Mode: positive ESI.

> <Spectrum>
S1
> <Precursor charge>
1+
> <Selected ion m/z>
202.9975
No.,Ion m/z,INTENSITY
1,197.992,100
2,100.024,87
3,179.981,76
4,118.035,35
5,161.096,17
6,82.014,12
Probably not a sample metabolite as such: magnesium adduct ion, MgC4H7N2O4S+. It comes off at 1.1 min.

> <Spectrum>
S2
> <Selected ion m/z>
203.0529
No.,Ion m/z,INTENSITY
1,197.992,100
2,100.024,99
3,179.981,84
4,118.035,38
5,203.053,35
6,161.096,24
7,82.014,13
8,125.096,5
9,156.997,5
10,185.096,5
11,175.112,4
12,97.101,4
Best ion formula, uncertain: C6H12NaO6+. This scan alone may not settle the call. Some main peaks are unassigned, so the spectrum may be mixed. It comes off at 1.1 min.

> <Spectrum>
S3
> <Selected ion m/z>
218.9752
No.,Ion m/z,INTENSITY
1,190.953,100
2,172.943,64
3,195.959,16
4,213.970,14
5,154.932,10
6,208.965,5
Reads as inorganic or metal-containing ion. It comes off at 1.2 min.

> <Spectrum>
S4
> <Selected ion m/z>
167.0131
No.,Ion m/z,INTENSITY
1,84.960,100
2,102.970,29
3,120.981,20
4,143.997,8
Reads as inorganic or metal-containing ion. It comes off at 1.2 min.

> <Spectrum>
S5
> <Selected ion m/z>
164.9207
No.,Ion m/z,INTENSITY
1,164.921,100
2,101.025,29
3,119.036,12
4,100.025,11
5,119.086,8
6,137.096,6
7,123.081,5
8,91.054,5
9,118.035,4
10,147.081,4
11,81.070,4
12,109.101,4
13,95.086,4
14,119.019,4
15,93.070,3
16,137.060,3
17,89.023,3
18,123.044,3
Unknown. It comes off at 1.2 min.

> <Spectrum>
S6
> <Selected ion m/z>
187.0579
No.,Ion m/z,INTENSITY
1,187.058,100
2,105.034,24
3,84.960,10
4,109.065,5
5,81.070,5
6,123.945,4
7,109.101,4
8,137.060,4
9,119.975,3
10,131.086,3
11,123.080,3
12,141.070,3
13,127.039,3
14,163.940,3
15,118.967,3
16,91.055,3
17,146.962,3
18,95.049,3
Best ion formula, uncertain: C6H12NaO5+. This spectrum alone may not be enough to confirm it. It comes off at 1.3 min.

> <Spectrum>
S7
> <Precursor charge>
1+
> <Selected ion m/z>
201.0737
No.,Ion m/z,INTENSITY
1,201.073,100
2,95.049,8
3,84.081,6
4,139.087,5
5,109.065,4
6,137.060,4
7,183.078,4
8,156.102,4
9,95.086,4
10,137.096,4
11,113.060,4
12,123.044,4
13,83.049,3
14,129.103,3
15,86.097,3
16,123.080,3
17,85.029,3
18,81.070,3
No annotation. It comes off at 1.3 min.

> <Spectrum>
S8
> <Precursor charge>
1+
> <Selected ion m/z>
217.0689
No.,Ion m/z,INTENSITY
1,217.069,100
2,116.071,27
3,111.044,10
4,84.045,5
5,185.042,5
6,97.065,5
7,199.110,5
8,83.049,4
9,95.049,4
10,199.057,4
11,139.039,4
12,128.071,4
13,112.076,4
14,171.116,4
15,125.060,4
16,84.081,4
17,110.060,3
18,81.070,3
Precursor loses CH4O to 185.042. Small ions: 139.039 C7H7O3+, 112.076 C6H10NO+, 111.044 C6H7O2+, 110.060 C6H8NO+, 97.065 C6H9O+, 95.049 C6H7O+, 84.045 C4H6NO+, 83.049 C5H7O+, 81.070 C6H9+. It comes off at 1.3 min.

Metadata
Source given for the study: environmental samples
Instrument: Q Exactive
Preparation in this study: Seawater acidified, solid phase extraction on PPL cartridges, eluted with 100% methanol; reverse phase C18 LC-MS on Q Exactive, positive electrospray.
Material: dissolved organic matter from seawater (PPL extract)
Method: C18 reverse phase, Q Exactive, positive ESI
Extract: solid phase extraction (PPL), methanol
Data set: Lab ETNP 2017 and 2018
MassIVE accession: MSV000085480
